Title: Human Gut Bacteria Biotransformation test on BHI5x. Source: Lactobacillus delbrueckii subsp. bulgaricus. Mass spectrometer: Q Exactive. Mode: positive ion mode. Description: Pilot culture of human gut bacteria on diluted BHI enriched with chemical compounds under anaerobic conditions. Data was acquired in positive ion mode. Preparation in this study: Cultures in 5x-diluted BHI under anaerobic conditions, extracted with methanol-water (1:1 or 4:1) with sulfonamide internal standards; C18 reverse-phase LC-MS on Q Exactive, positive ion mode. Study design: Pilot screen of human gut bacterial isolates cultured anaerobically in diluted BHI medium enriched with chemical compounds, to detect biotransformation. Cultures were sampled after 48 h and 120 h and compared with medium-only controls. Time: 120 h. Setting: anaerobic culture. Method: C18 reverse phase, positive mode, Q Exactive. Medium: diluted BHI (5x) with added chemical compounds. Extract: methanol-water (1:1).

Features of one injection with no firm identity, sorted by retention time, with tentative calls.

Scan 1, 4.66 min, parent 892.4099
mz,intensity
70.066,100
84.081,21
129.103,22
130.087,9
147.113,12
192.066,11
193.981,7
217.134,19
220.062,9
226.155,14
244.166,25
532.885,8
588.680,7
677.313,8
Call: Fragments with one fitting formula: 147.113 C6H15N2O2+, 130.087 C6H12NO2+, 129.103 C6H13N2O+, 84.081 C5H10N+, 70.066 C4H8N+. Often a marker: 84.081 (lysine or pipecolate immonium), 70.066 (proline immonium); isomers are possible.

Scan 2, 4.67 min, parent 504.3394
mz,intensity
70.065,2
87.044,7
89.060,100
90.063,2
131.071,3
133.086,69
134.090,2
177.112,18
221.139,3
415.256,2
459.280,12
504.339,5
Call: [M+NH4]+ of C22H46O11; best candidate, uncertain: CCOCCOCCOCCOCCOCCOCCOCCOCCOCCOCCO. Likely class: Organooxygen compounds. Confidence 0.64.
Fragment ions: 87.044 C4H7O2+; 89.060 C4H9O2+; 133.086 C6H13O3+; 177.112 C8H17O4+; 459.280 C20H43O11+ (loss of C2H7N); 504.339 C22H50NO11+ precursor
Ranked candidates for C22H46O11 [M+NH4]+: CCOCCOCCOCCOCCOCCOCCOCCOCCOCCOCCO, p=64%; OCCOCCOCCOCCOCCCCOCCOCCOCCOCCOCCO, p=3%; something else, p=33%

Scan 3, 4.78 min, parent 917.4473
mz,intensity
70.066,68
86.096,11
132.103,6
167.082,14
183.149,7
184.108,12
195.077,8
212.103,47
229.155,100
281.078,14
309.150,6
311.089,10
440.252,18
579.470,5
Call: Fragments with one fitting formula: 167.082 C8H11N2O2+, 86.096 C5H12N+, 70.066 C4H8N+. Often a marker: 70.066 (proline immonium); isomers are possible.

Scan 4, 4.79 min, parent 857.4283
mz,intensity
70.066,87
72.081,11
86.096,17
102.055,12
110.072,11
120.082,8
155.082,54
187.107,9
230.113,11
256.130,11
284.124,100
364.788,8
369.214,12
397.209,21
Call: Fragments with one fitting formula: 155.082 C7H11N2O2+, 120.082 C8H10N+, 110.072 C5H8N3+, 102.055 C4H8NO2+, 86.096 C5H12N+, 72.081 C4H10N+, 70.066 C4H8N+. Often a marker: 86.096 (leucine or isoleucine immonium), 70.066 (proline immonium); isomers are possible.

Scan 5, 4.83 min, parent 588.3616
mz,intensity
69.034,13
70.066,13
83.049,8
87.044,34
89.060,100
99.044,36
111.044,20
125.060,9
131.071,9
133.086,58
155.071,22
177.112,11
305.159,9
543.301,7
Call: Ion C26H54NO13+, likely [M+NH4]+ of C26H50O13; structure open. Confidence 0.86.
Fragment ions: 69.034 C4H5O+; 83.049 C5H7O+; 87.044 C4H7O2+; 89.060 C4H9O2+; 99.044 C5H7O2+; 111.044 C6H7O2+; 125.060 C7H9O2+; 131.071 C6H11O3+; 133.086 C6H13O3+; 155.071 C8H11O3+; 177.112 C8H17O4+; 305.159 C14H25O7+; 543.301 C24H47O13+ (loss of C2H7N)

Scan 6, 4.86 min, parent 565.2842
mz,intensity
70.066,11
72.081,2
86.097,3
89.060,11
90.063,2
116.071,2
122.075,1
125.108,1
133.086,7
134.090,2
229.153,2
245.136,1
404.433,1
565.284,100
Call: Fragments with one fitting formula: 133.086 C6H13O3+, 125.108 C7H13N2+, 116.071 C5H10NO2+, 89.060 C4H9O2+, 86.097 C5H12N+, 72.081 C4H10N+, 70.066 C4H8N+. Often a marker: 133.086 (polyethylene glycol unit), 89.060 (polyethylene glycol unit), 86.097 (leucine or isoleucine immonium); isomers are possible. Ranked ion formulas (unconfirmed): C22H41N6O11+ (score 0.17, explains 65%).

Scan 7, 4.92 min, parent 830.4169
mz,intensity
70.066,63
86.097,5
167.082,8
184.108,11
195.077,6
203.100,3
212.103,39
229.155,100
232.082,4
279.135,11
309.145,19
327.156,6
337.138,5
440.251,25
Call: Fragments with one fitting formula: 167.082 C8H11N2O2+, 86.097 C5H12N+, 70.066 C4H8N+. Often a marker: 70.066 (proline immonium); isomers are possible.

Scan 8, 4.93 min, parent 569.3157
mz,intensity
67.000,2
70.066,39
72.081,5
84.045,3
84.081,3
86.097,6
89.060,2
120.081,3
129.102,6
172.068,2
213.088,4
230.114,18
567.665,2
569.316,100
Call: Fragments with one fitting formula: 129.102 C6H13N2O+, 120.081 C8H10N+, 89.060 C4H9O2+, 86.097 C5H12N+, 84.081 C5H10N+, 84.045 C4H6NO+, 72.081 C4H10N+, 70.066 C4H8N+. Often a marker: 86.097 (leucine or isoleucine immonium), 70.066 (proline immonium); isomers are possible.

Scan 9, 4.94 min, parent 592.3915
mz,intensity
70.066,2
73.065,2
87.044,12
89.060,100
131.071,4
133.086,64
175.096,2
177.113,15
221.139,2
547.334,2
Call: Ion C26H58NO13+, likely [M+NH4]+ of C26H54O13; structure open. Likely class: Organooxygen compounds. Confidence 0.77.
Fragment ions: 87.044 C4H7O2+; 89.060 C4H9O2+; 133.086 C6H13O3+; 177.113 C8H17O4+
Ranked candidates for C26H54O13 [M+NH4]+: CCOCCOCCOCCOCCOCCOCCOCCOCCOCCOCCOCCOCCO, p=43%; OCCOCCOCCOCCOCCOCCCCOCCOCCOCCOCCOCCOCCO, p=5%; something else, p=52%

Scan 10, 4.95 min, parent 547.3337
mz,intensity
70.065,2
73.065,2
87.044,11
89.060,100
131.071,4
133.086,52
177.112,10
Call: [M+H]+ of C24H50O13, probably dodecaethylene glycol, OCCOCCOCCOCCOCCOCCOCCOCCOCCOCCOCCOCCO. Likely class: Organooxygen compounds. Confidence 0.84.
Fragment ions: 87.044 C4H7O2+; 89.060 C4H9O2+ (piece *CCOCCO); 133.086 C6H13O3+ (piece *CCOCCOCCO); 177.112 C8H17O4+ (piece *CCOCCOCCOCCO)
Ranked candidates for C24H50O13 [M+H]+: dodecaethylene glycol, OCCOCCOCCOCCOCCOCCOCCOCCOCCOCCOCCOCCO, p=84%; something else, p=16%

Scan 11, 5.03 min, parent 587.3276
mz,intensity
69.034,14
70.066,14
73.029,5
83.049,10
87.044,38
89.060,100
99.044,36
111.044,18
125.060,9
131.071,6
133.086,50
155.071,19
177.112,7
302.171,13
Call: Fragments with one fitting formula: 155.071 C8H11O3+, 133.086 C6H13O3+, 131.071 C6H11O3+, 125.060 C7H9O2+, 111.044 C6H7O2+, 99.044 C5H7O2+, 89.060 C4H9O2+, 87.044 C4H7O2+, 83.049 C5H7O+, 70.066 C4H8N+, 69.034 C4H5O+. Often a marker: 133.086 (polyethylene glycol unit), 89.060 (polyethylene glycol unit); isomers are possible.

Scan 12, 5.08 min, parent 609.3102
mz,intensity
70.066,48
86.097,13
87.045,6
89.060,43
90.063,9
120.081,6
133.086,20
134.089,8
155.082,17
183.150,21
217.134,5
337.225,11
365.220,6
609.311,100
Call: Fragments with one fitting formula: 155.082 C7H11N2O2+, 133.086 C6H13O3+, 120.081 C8H10N+, 89.060 C4H9O2+, 87.045 C4H7O2+, 86.097 C5H12N+, 70.066 C4H8N+. Often a marker: 133.086 (polyethylene glycol unit), 89.060 (polyethylene glycol unit), 86.097 (leucine or isoleucine immonium); isomers are possible.

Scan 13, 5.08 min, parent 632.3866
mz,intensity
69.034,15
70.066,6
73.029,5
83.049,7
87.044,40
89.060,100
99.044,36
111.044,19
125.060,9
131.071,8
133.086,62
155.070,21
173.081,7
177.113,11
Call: Tentative composition C28H58NO14+. Confidence 0.59.
Fragment ions: 69.034 C4H5O+; 73.029 C3H5O2+; 83.049 C5H7O+; 87.044 C4H7O2+; 89.060 C4H9O2+; 99.044 C5H7O2+; 111.044 C6H7O2+; 125.060 C7H9O2+; 131.071 C6H11O3+; 133.086 C6H13O3+; 155.070 C8H11O3+; 173.081 C8H13O4+; 177.113 C8H17O4+

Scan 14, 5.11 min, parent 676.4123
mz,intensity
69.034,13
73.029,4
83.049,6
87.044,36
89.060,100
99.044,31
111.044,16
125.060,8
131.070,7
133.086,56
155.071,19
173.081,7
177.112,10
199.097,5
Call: Tentative composition C30H62NO15+. Confidence 0.59.
Fragment ions: 69.034 C4H5O+; 73.029 C3H5O2+; 83.049 C5H7O+; 87.044 C4H7O2+; 89.060 C4H9O2+; 99.044 C5H7O2+; 111.044 C6H7O2+; 125.060 C7H9O2+; 131.070 C6H11O3+; 133.086 C6H13O3+; 155.071 C8H11O3+; 173.081 C8H13O4+; 177.112 C8H17O4+; 199.097 C10H15O4+
Ranked candidates for C30H58O15 [M+NH4]+: CCOCCOCCOCCOCCOCCOC1COC2C(OCCOCCOCCOCCOCCOCCO)COC12 (in silico), p=12%; something else, p=88%

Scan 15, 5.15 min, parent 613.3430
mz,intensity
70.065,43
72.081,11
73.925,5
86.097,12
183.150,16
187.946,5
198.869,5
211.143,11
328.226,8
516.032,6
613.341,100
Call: Fragments with one fitting formula: 86.097 C5H12N+, 72.081 C4H10N+, 70.065 C4H8N+. Often a marker: 86.097 (leucine or isoleucine immonium), 70.065 (proline immonium); isomers are possible.

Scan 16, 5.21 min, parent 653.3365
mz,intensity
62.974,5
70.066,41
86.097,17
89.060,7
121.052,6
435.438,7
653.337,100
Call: Fragments with one fitting formula: 89.060 C4H9O2+, 86.097 C5H12N+, 70.066 C4H8N+. Often a marker: 89.060 (polyethylene glycol unit), 86.097 (leucine or isoleucine immonium), 70.066 (proline immonium); isomers are possible.

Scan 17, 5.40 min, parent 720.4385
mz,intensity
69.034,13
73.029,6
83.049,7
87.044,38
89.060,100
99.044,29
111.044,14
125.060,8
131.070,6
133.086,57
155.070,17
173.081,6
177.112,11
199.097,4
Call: Ranked ion formulas (unconfirmed): C32H66NO16+ (score 0.54, explains 100%). Top candidate: [M+NH4]+ of C32H62O16. If C32H66NO16+: fragment formulas: 199.097 C10H15O4+, 177.112 C8H17O4+, 173.081 C8H13O4+, 155.070 C8H11O3+, 133.086 C6H13O3+, 131.070 C6H11O3+, 125.060 C7H9O2+, 111.044 C6H7O2+, 99.044 C5H7O2+, 89.060 C4H9O2+, 87.044 C4H7O2+, 83.049 C5H7O+, 73.029 C3H5O2+, 69.034 C4H5O+.

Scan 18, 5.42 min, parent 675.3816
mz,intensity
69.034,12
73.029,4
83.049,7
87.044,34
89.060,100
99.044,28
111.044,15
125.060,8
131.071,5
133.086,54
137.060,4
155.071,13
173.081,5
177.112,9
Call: Tentative composition C30H59O16+. Confidence 0.72.
Fragment ions: 69.034 C4H5O+; 73.029 C3H5O2+; 83.049 C5H7O+; 87.044 C4H7O2+; 89.060 C4H9O2+; 99.044 C5H7O2+; 111.044 C6H7O2+; 125.060 C7H9O2+; 131.071 C6H11O3+; 133.086 C6H13O3+; 137.060 C8H9O2+; 155.071 C8H11O3+; 173.081 C8H13O4+; 177.112 C8H17O4+

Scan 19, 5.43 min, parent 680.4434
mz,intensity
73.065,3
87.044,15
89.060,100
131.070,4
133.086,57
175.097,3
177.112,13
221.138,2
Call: Ion C30H66NO15+, likely [M+NH4]+ of C30H62O15; structure open. Likely class: Organooxygen compounds. Confidence 0.87.
Fragment ions: 87.044 C4H7O2+; 89.060 C4H9O2+; 133.086 C6H13O3+; 177.112 C8H17O4+
Ranked candidates for C30H62O15 [M+NH4]+: CCOCCOCCOCCOCCOCCOCCOCCOCCOCCOCCOCCOCCOCCOCCO, p=43%; OCCOCCOCCOCCOCCOCCOCCCCOCCOCCOCCOCCOCCOCCOCCO, p=17%; something else, p=40%

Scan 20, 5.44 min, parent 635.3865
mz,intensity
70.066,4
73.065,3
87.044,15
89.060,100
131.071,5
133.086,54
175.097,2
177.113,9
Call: [M+H]+ of C28H58O15, probably HO-PEG14-OH, OCCOCCOCCOCCOCCOCCOCCOCCOCCOCCOCCOCCOCCOCCO. Likely class: Organooxygen compounds. Confidence 0.83.
Fragment ions: 87.044 C4H7O2+; 89.060 C4H9O2+ (piece *CCOCCO); 131.071 C6H11O3+; 133.086 C6H13O3+ (piece *CCOCCOCCO); 177.113 C8H17O4+ (piece *CCOCCOCCOCCO)
Ranked candidates for C28H58O15 [M+H]+: HO-PEG14-OH, OCCOCCOCCOCCOCCOCCOCCOCCOCCOCCOCCOCCOCCOCCO, p=83%; something else, p=17%

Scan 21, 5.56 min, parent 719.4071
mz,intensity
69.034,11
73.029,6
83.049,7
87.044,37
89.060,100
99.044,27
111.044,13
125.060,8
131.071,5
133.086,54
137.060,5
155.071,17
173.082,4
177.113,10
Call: Tentative composition C32H63O17+. Another ion of the same compound would help confirm this. Confidence 0.86.
Fragment ions: 69.034 C4H5O+; 73.029 C3H5O2+; 83.049 C5H7O+; 87.044 C4H7O2+; 89.060 C4H9O2+; 99.044 C5H7O2+; 111.044 C6H7O2+; 125.060 C7H9O2+; 131.071 C6H11O3+; 133.086 C6H13O3+; 137.060 C8H9O2+; 155.071 C8H11O3+; 177.113 C8H17O4+

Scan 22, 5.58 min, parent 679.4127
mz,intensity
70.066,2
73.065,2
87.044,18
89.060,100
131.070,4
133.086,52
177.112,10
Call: [M+H]+ of C30H62O16, probably HO-PEG15-OH, OCCOCCOCCOCCOCCOCCOCCOCCOCCOCCOCCOCCOCCOCCOCCO. Likely class: Organooxygen compounds. Confidence 0.86.
Fragment ions: 87.044 C4H7O2+; 89.060 C4H9O2+ (piece *CCOCCO); 133.086 C6H13O3+ (piece *CCOCCOCCO); 177.112 C8H17O4+ (piece *CCOCCOCCOCCO)
Ranked candidates for C30H62O16 [M+H]+: HO-PEG15-OH, OCCOCCOCCOCCOCCOCCOCCOCCOCCOCCOCCOCCOCCOCCOCCO, p=86%; something else, p=14%

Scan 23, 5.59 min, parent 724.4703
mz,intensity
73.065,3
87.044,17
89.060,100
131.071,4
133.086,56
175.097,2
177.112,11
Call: Tentative composition C32H70NO16+. Confidence 0.59.
Fragment ions: 87.044 C4H7O2+; 89.060 C4H9O2+; 131.071 C6H11O3+; 133.086 C6H13O3+; 177.112 C8H17O4+
Ranked candidates for C32H66O16 [M+NH4]+: OCCOCCOCCOCCOCCOCCOCCOCCCCOCCOCCOCCOCCOCCOCCOCCO (in silico), p=11%; CCOCCOCCOCCOCCOCCOCCOCCOCCOCCOCCOCCOCCOCCOCCOCCO, p=4%; something else, p=85%

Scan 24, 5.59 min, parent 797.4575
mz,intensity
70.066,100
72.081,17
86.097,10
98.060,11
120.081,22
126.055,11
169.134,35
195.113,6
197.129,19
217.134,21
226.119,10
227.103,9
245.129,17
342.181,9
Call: Ion C40H61N8O9+, likely [M+H]+ of C40H60N8O9; structure open. Confidence 0.81.
Fragment ions: 70.066 C4H8N+; 72.081 C4H10N+; 86.097 C5H12N+; 98.060 C5H8NO+; 120.081 C8H10N+; 126.055 C6H8NO2+; 169.134 C9H17N2O+; 195.113 C10H15N2O2+; 197.129 C10H17N2O2+; 217.134 C13H17N2O+; 226.119 C10H16N3O3+; 227.103 C10H15N2O4+; 245.129 C14H17N2O2+; 342.181 C19H24N3O3+
Ranked candidates for C40H60N8O9 [M+H]+: CC(C)CC(NC(=O)C(Cc1ccccc1)NC(=O)C1CCCN1C(=O)C1CCCN1C(=O)C(N)C(C)C)C(=O)NC(CCC(N)=O)C(=O)N1CCCC1C(=O)O, p=48%; something else, p=52%

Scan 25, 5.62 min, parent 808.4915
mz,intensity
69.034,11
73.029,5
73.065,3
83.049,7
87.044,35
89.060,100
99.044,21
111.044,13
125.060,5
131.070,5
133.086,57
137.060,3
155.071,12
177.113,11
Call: Fragments with one fitting formula: 155.071 C8H11O3+, 133.086 C6H13O3+, 131.070 C6H11O3+, 111.044 C6H7O2+, 99.044 C5H7O2+, 89.060 C4H9O2+, 87.044 C4H7O2+, 83.049 C5H7O+, 69.034 C4H5O+. Often a marker: 133.086 (polyethylene glycol unit), 89.060 (polyethylene glycol unit); isomers are possible.

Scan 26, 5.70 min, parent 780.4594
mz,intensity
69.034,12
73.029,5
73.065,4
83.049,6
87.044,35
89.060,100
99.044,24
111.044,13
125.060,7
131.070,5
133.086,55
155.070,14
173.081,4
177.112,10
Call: Fragments with one fitting formula: 155.070 C8H11O3+, 133.086 C6H13O3+, 125.060 C7H9O2+, 111.044 C6H7O2+, 99.044 C5H7O2+, 89.060 C4H9O2+, 87.044 C4H7O2+, 83.049 C5H7O+, 73.029 C3H5O2+, 69.034 C4H5O+. Often a marker: 133.086 (polyethylene glycol unit), 89.060 (polyethylene glycol unit); isomers are possible.

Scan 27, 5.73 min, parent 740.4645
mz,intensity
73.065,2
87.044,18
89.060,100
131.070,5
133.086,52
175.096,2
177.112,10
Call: [M+NH4]+ of C32H66O17, probably HO-PEG16-OH, OCCOCCOCCOCCOCCOCCOCCOCCOCCOCCOCCOCCOCCOCCOCCOCCO. Likely class: Organooxygen compounds. Confidence 0.84.
Fragment ions: 87.044 C4H7O2+; 89.060 C4H9O2+ (piece *CCOCCO); 131.070 C6H11O3+; 133.086 C6H13O3+ (piece *CCOCCOCCO); 177.112 C8H17O4+ (piece *CCOCCOCCOCCO)
Ranked candidates for C32H66O17 [M+NH4]+: HO-PEG16-OH, OCCOCCOCCOCCOCCOCCOCCOCCOCCOCCOCCOCCOCCOCCOCCOCCO, p=84%; something else, p=16%

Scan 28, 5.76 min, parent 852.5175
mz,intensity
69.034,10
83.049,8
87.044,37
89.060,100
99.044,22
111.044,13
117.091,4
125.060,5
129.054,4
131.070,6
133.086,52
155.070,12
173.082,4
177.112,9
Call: Fragments with one fitting formula: 155.070 C8H11O3+, 133.086 C6H13O3+, 131.070 C6H11O3+, 111.044 C6H7O2+, 99.044 C5H7O2+, 89.060 C4H9O2+, 87.044 C4H7O2+, 83.049 C5H7O+, 69.034 C4H5O+. Often a marker: 133.086 (polyethylene glycol unit), 89.060 (polyethylene glycol unit); isomers are possible.

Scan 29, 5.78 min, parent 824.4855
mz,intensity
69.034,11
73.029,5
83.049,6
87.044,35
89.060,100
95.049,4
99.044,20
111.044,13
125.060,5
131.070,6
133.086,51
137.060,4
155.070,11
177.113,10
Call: Tentative composition C36H74NO19+. Confidence 0.59.
Fragment ions: 69.034 C4H5O+; 73.029 C3H5O2+; 83.049 C5H7O+; 87.044 C4H7O2+; 89.060 C4H9O2+; 99.044 C5H7O2+; 111.044 C6H7O2+; 125.060 C7H9O2+; 131.070 C6H11O3+; 133.086 C6H13O3+; 155.070 C8H11O3+; 177.113 C8H17O4+
Ranked candidates for C36H70O19 [M+NH4]+: OCCOCCOCCOCCOCCOCCOCCOCCOC1COC2C(OCCOCCOCCOCCOCCOCCOCCO)COC12 (in silico), p=9%; OCCOCCOCCOCCOCCOCCOCCOCCOCCOC1COC2C(OCCOCCOCCOCCOCCOCCO)COC12 (in silico), p=3%; something else, p=88%
